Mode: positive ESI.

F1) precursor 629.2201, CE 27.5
71.0989:11
91.0548:18 <C7H7+>
105.0708:10 <C8H9+>
107.0498:10 <C7H7O+>
123.0442:10 <C7H7O2+>
127.0374:10 <C4H8NaO3+>
137.0599:29 <C8H9O2+>
151.0390:20 <C8H7O3+>
167.0706:55 <C9H11O3+>
177.0553:11 <C10H9O3+>
181.0500:32 <C9H9O4+>
191.0702:11 <C11H11O3+>
193.0859:13 <C11H13O3+>
195.1025:13 <C11H15O3+>
209.0817:13 <C11H13O4+>
317.0840:32 <C11H18NaO9+>
335.1250:13 <C19H20NaO4+>
629.2198:999 <C30H38NaO13+ (precursor)>
Call: Tentative composition C30H38NaO13+.

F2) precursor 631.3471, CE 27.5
59.0500:999 <C3H7O+>
79.0550:32
81.0705:46 <C6H9+>
91.0548:34
109.0653:42 <C7H9O+>
193.0861:56 <C11H13O3+>
211.0963:64 <C11H15O4+>
249.1121:33
301.1437:49 <C18H21O4+>
319.1532:61
Call: Tentative composition C35H51O10+.

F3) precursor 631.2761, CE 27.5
122.0603:233 <C7H8NO+>
140.0705:376 <C7H10NO2+>
167.0703:170 <C9H11O3+>
172.0394:201 <C10H6NO2+>
174.0550:197 <C10H8NO2+>
204.0655:391 <C11H10NO3+>
206.0815:146 <C11H12NO3+>
227.1176:160 <C14H15N2O+>
287.1387:310 <C16H19N2O3+>
313.1177:400 <C17H17N2O4+>
345.1446:193 <C18H21N2O5+>
398.1490:168 <C24H20N3O3+>
399.1578:256 <C24H21N3O3+•>
400.1653:403 <C24H22N3O3+>
458.1707:502 <C26H24N3O5+ (C8H15NO3 lost)>
459.1783:321 <C23H27N2O8+ (C11H12N2 lost)>
599.2497:999 <C33H35N4O7+ (CH4O lost)>
600.2524:144
Call: Tentatively C=CC1=C(C)C(=Cc2[nH]c(C3c4[nH]c(CC5NC(=O)C(C)=C5CCO)c(C)c4C(=O)C3C(=O)OC)c(CCC(=O)O)c2C)NC1=O or a related isomer (C34H38N4O8, [M+H]+).
Chance of each structure for C34H38N4O8 [M+H]+: C=CC1=C(C)C(=Cc2[nH]c(C3c4[nH]c(CC5NC(=O)C(C)=C5CCO)c(C)c4C(=O)C3C(=O)OC)c(CCC(=O)O)c2C)NC1=O (0.38); C=CC1=C(C)C(c2[nH]c(C3c4[nH]c(Cc5[nH]c(C=O)c(C)c5CCO)c(C)c4C(=O)C3C(=O)OC)c(CCC(=O)O)c2C)NC1=O (0.06); other (0.56)

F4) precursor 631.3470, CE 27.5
67.0550:313 <C5H7+>
71.0500:400 <C4H7O+>
81.0706:319 <C6H9+>
95.0497:318 <C6H7O+>
95.0861:357 <C7H11+>
105.0702:468 <C8H9+>
107.0861:361 <C8H11+>
119.0857:353 <C9H11+>
133.1013:405 <C10H13+>
151.1122:430 <C10H15O+>
237.1491:366 <C14H21O3+>
247.1334:349 <C15H19O3+>
289.1433:633 <C17H21O4+>
341.1739:561 <C21H25O4+>
359.1856:999 <C21H27O5+>
377.1954:907 <C21H29O6+>
541.2794:388 <C31H41O8+ (C4H10O2 lost)>
595.3286:338 <C35H47O8+ (2 H2O lost)>
Call: Tentative composition C35H51O10+.

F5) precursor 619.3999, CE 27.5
81.0707:443 <C6H9+>
91.0547:285 <C7H7+>
93.0704:261 <C7H9+>
95.0860:564 <C7H11+>
105.0701:335 <C8H9+>
107.0496:458 <C7H7O+>
107.0858:425 <C8H11+>
109.1012:327 <C8H13+>
119.0495:296 <C8H7O+>
119.0856:452 <C9H11+>
121.1012:342 <C9H13+>
133.1013:391 <C10H13+>
135.1170:261 <C10H15+>
145.1014:359 <C11H13+>
147.0440:999 <C9H7O2+>
163.0388:349 <C9H7O3+>
187.1481:307 <C14H19+>
189.1642:301 <C14H21+>
Call: Tentatively 3-O-cis-Coumaroylmaslinic acid, CC1(C)CCC2(C(=O)O)CCC3(C)C(=CCC4C5(C)CC(O)C(OC(=O)C=Cc6ccc(O)cc6)C(C)(C)C5CCC43C)C2C1 or a related isomer (C39H54O6, [M+H]+).
Chance of each structure for C39H54O6 [M+H]+: 3-O-cis-Coumaroylmaslinic acid, CC1(C)CCC2(C(=O)O)CCC3(C)C(=CCC4C5(C)CC(O)C(OC(=O)C=Cc6ccc(O)cc6)C(C)(C)C5CCC43C)C2C1 (0.12); CC1CCC2(C(=O)O)CCC3(C)C(=CCC4C5(C)CC(O)C(OC(=O)C=Cc6ccc(O)cc6)C(C)(C)C5CCC43C)C2C1C (0.07); coumaroylhederagenin, CC1(C)CCC2(C(=O)O)CCC3(C)C(=CCC4C5(C)CCC(O)C(C)(COC(=O)C=Cc6ccc(O)cc6)C5CCC43C)C2C1 (0.03); other (0.78)

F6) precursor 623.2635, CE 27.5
91.0547:212 <C7H7+>
103.0546:208 <C8H7+>
137.0597:689 <C8H9O2+>
151.0752:299 <C9H11O2+>
159.0802:254 <C11H11O+>
161.0597:222 <C10H9O2+>
163.0753:238 <C10H11O2+>
175.0753:321 <C11H11O2+>
181.1011:187 <C14H13+>
187.0752:274 <C12H11O2+>
209.0961:286 <C15H13O+>
227.1066:951 <C15H15O2+>
285.1124:260 <C17H17O4+>
299.1279:344 <C18H19O4+>
305.1526:219
333.1482:285 <C22H21O3+>
351.1590:489 <C22H23O4+>
623.2632:999 <C38H39O8+ (precursor)>
Call: Tentative composition C38H39O8+.

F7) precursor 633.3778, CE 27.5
89.0391:109 <C7H5+>
117.0337:118 <C8H5O+>
135.0441:224 <C8H7O2+>
145.0284:153 <C9H5O2+>
163.0389:999 <C9H7O3+>
164.0423:32
Call: Tentative composition C39H53O7+.

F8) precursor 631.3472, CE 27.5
67.0550:235 <C5H7+>
79.0549:223 <C6H7+>
81.0706:262 <C6H9+>
93.0704:246 <C7H9+>
95.0860:368 <C7H11+>
105.0704:254 <C8H9+>
107.0858:514 <C8H11+>
109.1015:315 <C8H13+>
121.1014:509 <C9H13+>
133.1013:950 <C10H13+>
135.0804:249 <C9H11O+>
137.0961:564 <C9H13O+>
149.0959:214 <C10H13O+>
149.1325:279 <C11H17+>
151.1117:970 <C10H15O+>
173.1323:208 <C13H17+>
191.1431:999 <C13H19O+>
209.1537:523 <C13H21O2+>
Call: Tentative composition C35H51O10+.

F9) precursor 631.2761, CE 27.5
122.0602:198 <C7H8NO+>
140.0706:324 <C7H10NO2+>
146.0600:147 <C9H8NO+>
172.0394:286 <C10H6NO2+>
204.0656:480 <C11H10NO3+>
206.0813:211 <C11H12NO3+>
287.1391:292 <C16H19N2O3+>
313.1175:142
345.1447:245 <C18H21N2O5+>
384.1331:147 <C20H20N2O6+•>
398.1501:176 <C24H20N3O3+>
399.1575:258 <C24H21N3O3+•>
400.1653:368 <C24H22N3O3+>
458.1711:475 <C26H24N3O5+ (C8H15NO3 lost)>
459.1783:314 <C23H27N2O8+ (C11H12N2 lost)>
599.2499:999 <C33H35N4O7+ (CH4O lost)>
600.2532:153
631.2725:133 <C34H39N4O8+ (precursor)>
Call: Tentatively C=CC1=C(C)C(=Cc2[nH]c(C3c4[nH]c(CC5NC(=O)C(C)=C5CCO)c(C)c4C(=O)C3C(=O)OC)c(CCC(=O)O)c2C)NC1=O or a related isomer (C34H38N4O8, [M+H]+). Likely class: Tetrapyrroles and derivatives.
Chance of each structure for C34H38N4O8 [M+H]+: C=CC1=C(C)C(=Cc2[nH]c(C3c4[nH]c(CC5NC(=O)C(C)=C5CCO)c(C)c4C(=O)C3C(=O)OC)c(CCC(=O)O)c2C)NC1=O (0.38); C=CC1=C(C)C(c2[nH]c(C3c4[nH]c(Cc5[nH]c(C=O)c(C)c5CCO)c(C)c4C(=O)C3C(=O)OC)c(CCC(=O)O)c2C)NC1=O (0.06); other (0.56)

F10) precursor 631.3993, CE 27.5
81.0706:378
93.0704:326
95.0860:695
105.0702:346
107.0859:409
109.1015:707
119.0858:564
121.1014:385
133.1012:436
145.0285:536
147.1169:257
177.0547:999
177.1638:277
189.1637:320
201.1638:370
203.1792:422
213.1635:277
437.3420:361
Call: Candidate ion formulas, none certain: C40H55O6+, score 0.73. The first would be C40H54O6 as [M+H]+. If C40H55O6+: main product ions: 437.3420 C30H45O2+, 213.1635 C16H21+, 203.1792 C15H23+, 201.1638 C15H21+, 189.1637 C14H21+, 177.1638 C13H21+, 177.0547 C10H9O3+, 147.1169 C11H15+, 145.0285 C9H5O2+, 133.1012 C10H13+, 121.1014 C9H13+, 119.0858 C9H11+, 109.1015 C8H13+, 107.0859 C8H11+, 105.0702 C8H9+, 95.0860 C7H11+, 93.0704 C7H9+, 81.0706 C6H9+.

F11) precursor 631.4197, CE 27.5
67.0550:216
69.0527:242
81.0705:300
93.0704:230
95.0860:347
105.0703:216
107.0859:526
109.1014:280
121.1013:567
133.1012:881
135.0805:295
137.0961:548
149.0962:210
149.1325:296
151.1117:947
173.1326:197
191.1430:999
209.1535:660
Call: Candidate ion formulas, none certain: C37H59O8+, score 0.66. The first would be C37H58O8 as [M+H]+. If C37H59O8+: main product ions: 209.1535 C13H21O2+, 191.1430 C13H19O+, 173.1326 C13H17+, 151.1117 C10H15O+, 149.1325 C11H17+, 149.0962 C10H13O+, 137.0961 C9H13O+, 135.0805 C9H11O+, 133.1012 C10H13+, 121.1013 C9H13+, 109.1014 C8H13+, 107.0859 C8H11+, 105.0703 C8H9+, 95.0860 C7H11+, 93.0704 C7H9+, 81.0705 C6H9+, 67.0550 C5H7+.

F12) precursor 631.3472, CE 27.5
59.0501:999 <C3H7O+>
81.0706:38
109.0653:37
193.0861:34
211.0964:65 <C11H15O4+>
301.1433:45 <C18H21O4+>
319.1539:69 <C18H23O5+>
373.2025:37
555.2942:43 <C32H43O8+ (C3H8O2 lost)>
Call: Tentative composition C35H51O10+.

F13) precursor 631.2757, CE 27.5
79.0549:146 <C6H7+>
91.0547:136 <C7H7+>
93.0704:586 <C7H9+>
121.1014:597 <C9H13+>
122.0603:178 <C7H8NO+>
140.0706:281 <C7H10NO2+>
172.0393:153 <C10H6NO2+>
174.0549:189 <C10H8NO2+>
204.0656:293 <C11H10NO3+>
287.1386:211 <C16H19N2O3+>
303.0497:999 <C15H11O7+>
313.1177:344 <C17H17N2O4+>
384.1336:132 <C23H18N3O3+>
399.1572:201 <C24H21N3O3+•>
400.1651:286 <C24H22N3O3+>
458.1711:398 <C26H24N3O5+ (C8H15NO3 lost)>
459.1789:215 <C26H25N3O5+•>
599.2498:670 <C33H35N4O7+ (CH4O lost)>
Call: Tentative composition C34H39N4O8+.
Chance of each structure for C34H38N4O8 [M+H]+: C=CC1=C(C)C(=Cc2[nH]c(C3c4[nH]c(CC5NC(=O)C(C)=C5CCO)c(C)c4C(=O)C3C(=O)OC)c(CCC(=O)O)c2C)NC1=O (0.29); other (0.71)

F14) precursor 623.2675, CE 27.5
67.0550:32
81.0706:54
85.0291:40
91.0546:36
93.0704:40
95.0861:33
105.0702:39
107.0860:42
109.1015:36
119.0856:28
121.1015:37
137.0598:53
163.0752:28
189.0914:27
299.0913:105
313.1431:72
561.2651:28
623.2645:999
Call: Candidate ion formulas, none certain: C26H43N2O15+, score 0.17; C29H44NaO13+, score 0.13. Small ions: 121.1015 C9H13+, 119.0856 C9H11+, 109.1015 C8H13+, 107.0860 C8H11+, 105.0702 C8H9+, 95.0861 C7H11+, 93.0704 C7H9+, 91.0546 C7H7+, 85.0291 C4H5O2+, 81.0706 C6H9+. Possible markers: 91.0546 (benzyl or tropylium).

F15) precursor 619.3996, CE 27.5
91.0549:224 <C7H7+>
93.0704:211 <C7H9+>
95.0861:378 <C7H11+>
105.0703:229 <C8H9+>
107.0496:290 <C7H7O+>
107.0859:293 <C8H11+>
109.1016:214 <C8H13+>
119.0495:282 <C8H7O+>
119.0858:386 <C9H11+>
121.1015:279 <C9H13+>
133.1013:267 <C10H13+>
147.0441:999 <C9H7O2+>
165.0549:261 <C9H9O3+>
189.1640:217 <C14H21+>
201.1639:223 <C15H21+>
203.1795:246 <C15H23+>
215.1795:207 <C16H23+>
437.3419:231 <C30H45O2+ (C9H10O4 lost)>
Call: Tentatively 3-O-cis-Coumaroylmaslinic acid, CC1(C)CCC2(C(=O)O)CCC3(C)C(=CCC4C5(C)CC(O)C(OC(=O)C=Cc6ccc(O)cc6)C(C)(C)C5CCC43C)C2C1 or a related isomer (C39H54O6, [M+H]+).
Chance of each structure for C39H54O6 [M+H]+: 3-O-cis-Coumaroylmaslinic acid, CC1(C)CCC2(C(=O)O)CCC3(C)C(=CCC4C5(C)CC(O)C(OC(=O)C=Cc6ccc(O)cc6)C(C)(C)C5CCC43C)C2C1 (0.12); CC1CCC2(C(=O)O)CCC3(C)C(=CCC4C5(C)CC(O)C(OC(=O)C=Cc6ccc(O)cc6)C(C)(C)C5CCC43C)C2C1C (0.07); coumaroylhederagenin, CC1(C)CCC2(C(=O)O)CCC3(C)C(=CCC4C5(C)CCC(O)C(C)(COC(=O)C=Cc6ccc(O)cc6)C5CCC43C)C2C1 (0.03); other (0.78)

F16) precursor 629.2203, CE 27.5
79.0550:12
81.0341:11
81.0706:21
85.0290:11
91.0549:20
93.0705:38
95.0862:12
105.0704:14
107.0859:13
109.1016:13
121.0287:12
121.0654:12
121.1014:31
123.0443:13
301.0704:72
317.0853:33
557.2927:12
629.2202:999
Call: Candidate ion formulas, none certain: C30H38NaO13+, score 0.18. Small ions: 123.0443 C7H7O2+, 121.1014 C9H13+, 121.0654 C8H9O+, 109.1016 C8H13+, 107.0859 C8H11+, 105.0704 C8H9+, 95.0862 C7H11+, 93.0705 C7H9+, 91.0549 C7H7+, 85.0290 C4H5O2+, 81.0341 C5H5O+. Possible markers: 91.0549 (benzyl or tropylium).

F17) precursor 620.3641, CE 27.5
79.0549:272 <C6H7+>
81.0342:248 <C5H5O+>
81.0706:385 <C6H9+>
91.0547:349 <C7H7+>
93.0704:999 <C7H9+>
95.0860:329 <C7H11+>
97.0653:257 <C6H9O+>
105.0703:347 <C8H9+>
107.0859:879 <C8H11+>
121.0650:356 <C8H9O+>
127.0389:250 <C6H7O3+>
135.1169:354 <C10H15+>
147.1168:318 <C11H15+>
153.0184:290 <C7H5O4+>
193.1225:240 <C12H17O2+>
217.1223:461 <C14H17O2+>
235.1328:659 <C14H19O3+>
253.1434:819 <C14H21O4+>
Call: Tentative composition C30H54NO12+.

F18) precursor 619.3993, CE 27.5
81.0706:258 <C6H9+>
91.0548:200 <C7H7+>
93.0705:204 <C7H9+>
95.0861:345 <C7H11+>
105.0704:175 <C8H9+>
107.0859:272 <C8H11+>
109.1015:174 <C8H13+>
119.0494:251 <C8H7O+>
119.0858:205 <C9H11+>
121.1015:234 <C9H13+>
133.1012:156 <C10H13+>
135.1169:180 <C10H15+>
147.0441:999 <C9H7O2+>
149.1325:161 <C11H17+>
165.0549:289 <C9H9O3+>
177.1639:195 <C13H21+>
189.1637:156 <C14H21+>
203.1795:189 <C15H23+>
Call: Tentatively 3-O-cis-Coumaroylmaslinic acid, CC1(C)CCC2(C(=O)O)CCC3(C)C(=CCC4C5(C)CC(O)C(OC(=O)C=Cc6ccc(O)cc6)C(C)(C)C5CCC43C)C2C1 or a related isomer (C39H54O6, [M+H]+). Likely class: Prenol lipids.
Chance of each structure for C39H54O6 [M+H]+: 3-O-cis-Coumaroylmaslinic acid, CC1(C)CCC2(C(=O)O)CCC3(C)C(=CCC4C5(C)CC(O)C(OC(=O)C=Cc6ccc(O)cc6)C(C)(C)C5CCC43C)C2C1 (0.12); CC1CCC2(C(=O)O)CCC3(C)C(=CCC4C5(C)CC(O)C(OC(=O)C=Cc6ccc(O)cc6)C(C)(C)C5CCC43C)C2C1C (0.07); coumaroylhederagenin, CC1(C)CCC2(C(=O)O)CCC3(C)C(=CCC4C5(C)CCC(O)C(C)(COC(=O)C=Cc6ccc(O)cc6)C5CCC43C)C2C1 (0.03); other (0.78)

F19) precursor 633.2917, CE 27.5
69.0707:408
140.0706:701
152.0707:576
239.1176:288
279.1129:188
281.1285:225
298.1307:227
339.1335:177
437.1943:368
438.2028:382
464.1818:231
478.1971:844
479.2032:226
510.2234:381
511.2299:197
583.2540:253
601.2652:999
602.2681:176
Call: Precursor loses CH4O to 601.2652. Small ions: 152.0707 C8H10NO2+, 140.0706 C7H10NO2+.

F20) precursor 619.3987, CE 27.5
81.0706:185 <C6H9+>
91.0549:176 <C7H7+>
93.0703:143 <C7H9+>
95.0861:293 <C7H11+>
105.0703:126 <C8H9+>
107.0860:244 <C8H11+>
109.1015:116 <C8H13+>
119.0495:287 <C8H7O+>
119.0859:166 <C9H11+>
121.1015:184 <C9H13+>
135.1169:155 <C10H15+>
147.0441:999 <C9H7O2+>
149.1325:139 <C11H17+>
165.0547:285 <C9H9O3+>
177.1634:132 <C13H21+>
189.1635:114 <C14H21+>
203.1794:231 <C15H23+>
437.3427:159 <C30H45O2+ (C9H10O4 lost)>
Call: Tentatively 3-O-cis-Coumaroylmaslinic acid, CC1(C)CCC2(C(=O)O)CCC3(C)C(=CCC4C5(C)CC(O)C(OC(=O)C=Cc6ccc(O)cc6)C(C)(C)C5CCC43C)C2C1 or a related isomer (C39H54O6, [M+H]+).
Chance of each structure for C39H54O6 [M+H]+: 3-O-cis-Coumaroylmaslinic acid, CC1(C)CCC2(C(=O)O)CCC3(C)C(=CCC4C5(C)CC(O)C(OC(=O)C=Cc6ccc(O)cc6)C(C)(C)C5CCC43C)C2C1 (0.12); CC1CCC2(C(=O)O)CCC3(C)C(=CCC4C5(C)CC(O)C(OC(=O)C=Cc6ccc(O)cc6)C(C)(C)C5CCC43C)C2C1C (0.07); coumaroylhederagenin, CC1(C)CCC2(C(=O)O)CCC3(C)C(=CCC4C5(C)CCC(O)C(C)(COC(=O)C=Cc6ccc(O)cc6)C5CCC43C)C2C1 (0.03); other (0.78)

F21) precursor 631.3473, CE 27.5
59.0500:999 <C3H7O+>
81.0705:36
109.0652:37
193.0862:38
211.0963:67 <C11H15O4+>
249.1123:35
283.1325:31
301.1437:60 <C18H21O4+>
319.1535:76 <C18H23O5+>
555.2932:33
Call: Tentative composition C35H51O10+.

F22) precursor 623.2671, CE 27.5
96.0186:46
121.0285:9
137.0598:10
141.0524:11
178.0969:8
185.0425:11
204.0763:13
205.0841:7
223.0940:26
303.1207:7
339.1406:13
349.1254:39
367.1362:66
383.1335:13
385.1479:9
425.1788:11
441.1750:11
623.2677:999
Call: Candidate ion formulas, none certain: C29H44NaO13+, score 0.62. The first would be C29H44O13 as [M+Na]+. If C29H44NaO13+: main product ions: 425.1788 C19H30NaO9+, 385.1479 C16H26NaO9+, 383.1335 C18H23O9+, 367.1362 C16H24NaO8+, 349.1254 C16H22NaO7+, 339.1406 C15H24NaO7+, 303.1207 C15H20NaO5+, 223.0940 C10H16NaO4+, 205.0841 C10H14NaO3+, 185.0425 C6H10NaO5+, 141.0524 C5H10NaO3+, 137.0598 C8H9O2+, 121.0285 C7H5O2+.

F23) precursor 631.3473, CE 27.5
59.0500:999 <C3H7O+>
79.0549:33
81.0705:42 <C6H9+>
91.0547:34
109.0651:34
193.0861:46 <C11H13O3+>
211.0961:54 <C11H15O4+>
301.1434:39
319.1533:58 <C18H23O5+>
373.1996:33
Call: Tentative composition C35H51O10+.

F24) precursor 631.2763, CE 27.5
122.0602:217 <C7H8NO+>
140.0705:402 <C7H10NO2+>
146.0600:146 <C9H8NO+>
172.0393:200 <C10H6NO2+>
174.0550:194 <C10H8NO2+>
204.0655:386 <C11H10NO3+>
206.0813:126 <C11H12NO3+>
227.1177:160 <C14H15N2O+>
287.1388:306 <C16H19N2O3+>
313.1179:361 <C17H17N2O4+>
345.1442:196 <C18H21N2O5+>
398.1492:174 <C24H20N3O3+>
399.1575:242 <C24H21N3O3+•>
400.1652:348 <C24H22N3O3+>
458.1707:361 <C26H24N3O5+ (C8H15NO3 lost)>
459.1778:202 <C23H27N2O8+ (C11H12N2 lost)>
599.2497:999 <C33H35N4O7+ (CH4O lost)>
600.2529:160
Call: Tentatively C=CC1=C(C)C(=Cc2[nH]c(C3c4[nH]c(CC5NC(=O)C(C)=C5CCO)c(C)c4C(=O)C3C(=O)OC)c(CCC(=O)O)c2C)NC1=O or a related isomer (C34H38N4O8, [M+H]+). Likely class: Tetrapyrroles and derivatives.
Chance of each structure for C34H38N4O8 [M+H]+: C=CC1=C(C)C(=Cc2[nH]c(C3c4[nH]c(CC5NC(=O)C(C)=C5CCO)c(C)c4C(=O)C3C(=O)OC)c(CCC(=O)O)c2C)NC1=O (0.38); C=CC1=C(C)C(c2[nH]c(C3c4[nH]c(Cc5[nH]c(C=O)c(C)c5CCO)c(C)c4C(=O)C3C(=O)OC)c(CCC(=O)O)c2C)NC1=O (0.06); other (0.56)

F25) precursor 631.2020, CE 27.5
79.0549:129 <C6H7+>
81.0705:37
91.0548:107 <C7H7+>
93.0705:551 <C7H9+>
95.0497:37
105.0703:66 <C8H9+>
107.0860:102 <C8H11+>
119.0859:47 <C9H11+>
121.1015:557 <C9H13+>
131.0856:31
137.0234:39
149.0962:80 <C10H13O+>
153.0182:45 <C7H5O4+>
229.0495:55 <C13H9O4+>
303.0499:999 <C15H11O7+>
304.0535:49
311.1486:48 <C16H23O6+>
Call: Tentatively Cypellogin A, CC(C)(O)C1CC=C(C(=O)OCC2OC(Oc3c(-c4ccc(O)c(O)c4)oc4cc(O)cc(O)c4c3=O)C(O)C(O)C2O)CC1 or a related isomer (C31H34O14, [M+H]+).
Chance of each structure for C31H34O14 [M+H]+: Cypellogin A, CC(C)(O)C1CC=C(C(=O)OCC2OC(Oc3c(-c4ccc(O)c(O)c4)oc4cc(O)cc(O)c4c3=O)C(O)C(O)C2O)CC1 (0.14); C=CC(C)(O)CCC=C(C)C(=O)OCC1OC(Oc2c(-c3ccc(O)c(O)c3)oc3cc(O)cc(O)c3c2=O)C(O)C(O)C1O (in silico) (0.05); other (0.81)

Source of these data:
Source given for the study: Callistemon rigidus
Instrument: Q Exactive
Title: Reference metabolome of Callistemon rigidus, several tissues, redundant spectra removed
